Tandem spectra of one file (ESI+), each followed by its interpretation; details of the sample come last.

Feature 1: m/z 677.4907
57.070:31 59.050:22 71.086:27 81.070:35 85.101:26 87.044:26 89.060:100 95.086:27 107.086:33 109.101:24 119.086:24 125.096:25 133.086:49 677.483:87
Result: Tentative composition C36H69O11+. Another ion of the same compound would help confirm this. RT = 5.0 min.
Fragment ions: 57.070 C4H9+; 59.050 C3H7O+; 71.086 C5H11+; 81.070 C6H9+; 85.101 C6H13+; 87.044 C4H7O2+; 89.060 C4H9O2+; 95.086 C7H11+; 107.086 C8H11+; 109.101 C8H13+; 119.086 C9H11+; 677.483 C36H69O11+ precursor

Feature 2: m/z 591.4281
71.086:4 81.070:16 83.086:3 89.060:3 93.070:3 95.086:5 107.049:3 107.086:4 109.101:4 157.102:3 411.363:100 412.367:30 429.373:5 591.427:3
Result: Tentatively CCC(CCC(C)C1CCC2C3C(=O)C=C4CC(OC5OC(CO)C(O)C(O)C5O)CCC4(C)C3CCC12C)C(C)C or a related isomer (C35H58O7, [M+H]+). Likely class: Steroids and steroid derivatives. RT = 5.0 min.
Fragment ions: 81.070 C6H9+; 95.086 C7H11+; 411.363 C29H47O+; 429.373 C29H49O2+; 591.427 C35H59O7+ precursor
Possible structures for C35H58O7 [M+H]+ (probability): CCC(CCC(C)C1CCC2C3C(=O)C=C4CC(OC5OC(CO)C(O)C(O)C5O)CCC4(C)C3CCC12C)C(C)C: 66%; not listed: 34%

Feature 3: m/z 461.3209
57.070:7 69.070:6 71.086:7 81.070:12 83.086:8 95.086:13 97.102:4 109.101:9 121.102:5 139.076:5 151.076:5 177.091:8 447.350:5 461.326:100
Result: Tentative formulas, best first: C23H45N2O7+ 0.11. Low-mass fragments fit 109.101 C8H13+, 97.102 C7H13+, 83.086 C6H11+, 81.070 C6H9+, 71.086 C5H11+, 69.070 C5H9+, 57.070 C4H9+. RT = 5.0 min

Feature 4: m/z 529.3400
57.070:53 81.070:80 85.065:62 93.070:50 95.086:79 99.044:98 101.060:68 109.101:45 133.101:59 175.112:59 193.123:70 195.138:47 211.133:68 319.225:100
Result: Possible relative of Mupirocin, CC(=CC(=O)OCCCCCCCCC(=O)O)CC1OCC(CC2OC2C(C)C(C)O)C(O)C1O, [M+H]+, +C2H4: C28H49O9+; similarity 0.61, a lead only. Tentative formulas, best first: C28H49O9+ 0.14. Low-mass fragments fit 109.101 C8H13+, 95.086 C7H11+, 93.070 C7H9+, 81.070 C6H9+, 57.070 C4H9+. RT = 5.0 min

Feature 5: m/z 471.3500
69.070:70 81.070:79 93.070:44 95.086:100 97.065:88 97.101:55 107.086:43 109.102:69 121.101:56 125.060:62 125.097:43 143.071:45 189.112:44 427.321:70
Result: Ion C30H47O4+, likely [M+H]+ of C30H46O4; structure open. Likely class: Prenol lipids. This scan alone may not settle the call. RT = 5.0 min.
Fragment ions: 69.070 C5H9+; 81.070 C6H9+; 93.070 C7H9+; 95.086 C7H11+; 97.065 C6H9O+; 97.101 C7H13+; 107.086 C8H11+; 109.102 C8H13+; 125.060 C7H9O2+; 143.071 C7H11O3+; 189.112 C9H17O4+; 427.321 C28H43O3+ loss of C2H4O

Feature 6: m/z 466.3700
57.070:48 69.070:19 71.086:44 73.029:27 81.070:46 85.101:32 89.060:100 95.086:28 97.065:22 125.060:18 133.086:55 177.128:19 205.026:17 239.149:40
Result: Tentative composition C24H52NO7+. This scan alone may not settle the call. RT = 5.0 min.
Fragment ions: 57.070 C4H9+; 69.070 C5H9+; 71.086 C5H11+; 73.029 C3H5O2+; 81.070 C6H9+; 85.101 C6H13+; 95.086 C7H11+; 97.065 C6H9O+; 125.060 C7H9O2+; 177.128 C12H17O+; 239.149 C10H23O6+
Possible structures for C24H48O7 [M+NH4]+ (probability): CCCCCCCCCCCCCC(=O)OCCOCCOCCOCCOCCO: 22%; not listed: 78%

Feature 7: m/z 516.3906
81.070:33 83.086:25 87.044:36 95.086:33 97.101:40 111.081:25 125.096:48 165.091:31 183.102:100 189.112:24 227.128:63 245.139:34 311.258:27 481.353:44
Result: Tentative composition C28H54NO7+. RT = 5.0 min.
Fragment ions: 81.070 C6H9+; 83.086 C6H11+; 87.044 C4H7O2+; 95.086 C7H11+; 97.101 C7H13+; 111.081 C7H11O+; 165.091 C10H13O2+; 183.102 C10H15O3+; 189.112 C9H17O4+; 227.128 C12H19O4+; 245.139 C12H21O5+; 311.258 C19H35O3+; 481.353 C28H49O6+ loss of H2O + NH3

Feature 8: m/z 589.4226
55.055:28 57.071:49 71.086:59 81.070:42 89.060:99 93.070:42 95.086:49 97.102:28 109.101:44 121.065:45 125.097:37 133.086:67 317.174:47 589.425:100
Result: Tentative composition C30H62NaO9+. Another ion of the same compound would help confirm this. RT = 5.0 min.
Fragment ions: 55.055 C4H7+; 57.071 C4H9+; 71.086 C5H11+; 81.070 C6H9+; 89.060 C4H9O2+; 93.070 C7H9+; 95.086 C7H11+; 97.102 C7H13+; 109.101 C8H13+; 121.065 C8H9O+; 589.425 C30H62NaO9+ precursor

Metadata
Organism or sample type: Homo sapiens
Acquired on: Q Exactive
Time: day 7
Method: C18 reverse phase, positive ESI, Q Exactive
Material: arm skin swab
Extract: ethanol-water (9:1)
